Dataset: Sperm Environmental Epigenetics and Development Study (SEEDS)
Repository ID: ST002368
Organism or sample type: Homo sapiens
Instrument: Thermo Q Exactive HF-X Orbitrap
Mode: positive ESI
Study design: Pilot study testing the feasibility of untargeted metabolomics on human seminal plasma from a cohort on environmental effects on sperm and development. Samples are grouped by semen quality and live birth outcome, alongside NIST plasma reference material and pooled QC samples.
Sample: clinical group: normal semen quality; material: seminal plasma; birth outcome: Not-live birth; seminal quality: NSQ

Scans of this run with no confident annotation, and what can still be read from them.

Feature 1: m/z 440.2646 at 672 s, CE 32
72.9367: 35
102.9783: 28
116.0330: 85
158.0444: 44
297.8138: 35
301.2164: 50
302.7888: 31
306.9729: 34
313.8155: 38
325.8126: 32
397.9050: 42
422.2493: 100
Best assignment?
Ion formula probably C23H38NO7+. This scan alone may not settle the call.

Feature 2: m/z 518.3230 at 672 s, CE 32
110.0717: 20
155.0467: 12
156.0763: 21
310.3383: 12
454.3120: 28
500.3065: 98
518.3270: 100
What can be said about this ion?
By mass alone: 156.0763 C6H10N3O2+, 110.0717 C5H8N3+.

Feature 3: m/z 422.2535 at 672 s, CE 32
62.8957: 16
116.0345: 100 (C4H6NO3+)
158.0450: 54 (C6H8NO4+)
376.2899: 21
390.1692: 29
404.2489: 23
Best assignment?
Ion formula probably C23H36NO6+. (p = 0.53)

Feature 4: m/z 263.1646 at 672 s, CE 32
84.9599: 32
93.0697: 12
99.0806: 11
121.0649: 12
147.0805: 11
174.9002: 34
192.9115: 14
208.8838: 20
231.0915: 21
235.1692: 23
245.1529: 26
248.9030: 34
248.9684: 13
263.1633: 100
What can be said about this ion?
Losses from the precursor: CO to 235.1692. By mass alone: 121.0649 C8H9O+, 99.0806 C6H11O+, 93.0697 C7H9+. The spectrum may be mixed.

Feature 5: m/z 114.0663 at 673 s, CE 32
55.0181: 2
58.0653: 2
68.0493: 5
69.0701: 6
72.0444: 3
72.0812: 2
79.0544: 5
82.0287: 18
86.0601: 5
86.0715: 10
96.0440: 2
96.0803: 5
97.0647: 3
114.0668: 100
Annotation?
The ion is C4H8N3O+.

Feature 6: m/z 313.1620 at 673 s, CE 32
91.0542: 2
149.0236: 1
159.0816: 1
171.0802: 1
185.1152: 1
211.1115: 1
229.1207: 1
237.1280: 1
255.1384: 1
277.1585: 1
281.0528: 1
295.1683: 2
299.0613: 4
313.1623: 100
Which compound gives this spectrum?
By mass alone: 91.0542 C7H7+.

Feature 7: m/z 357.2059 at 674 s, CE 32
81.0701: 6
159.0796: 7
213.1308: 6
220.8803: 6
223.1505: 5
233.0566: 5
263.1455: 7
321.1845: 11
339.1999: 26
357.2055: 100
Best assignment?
Ion formula probably C22H29O4+.

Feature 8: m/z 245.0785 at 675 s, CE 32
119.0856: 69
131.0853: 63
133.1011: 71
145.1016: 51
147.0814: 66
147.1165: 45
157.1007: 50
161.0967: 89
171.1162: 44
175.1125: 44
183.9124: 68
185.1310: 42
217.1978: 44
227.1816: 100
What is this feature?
By mass alone: 157.1007 C12H13+, 145.1016 C11H13+, 133.1011 C10H13+, 131.0853 C10H11+, 119.0856 C9H11+. The spectrum may be mixed.
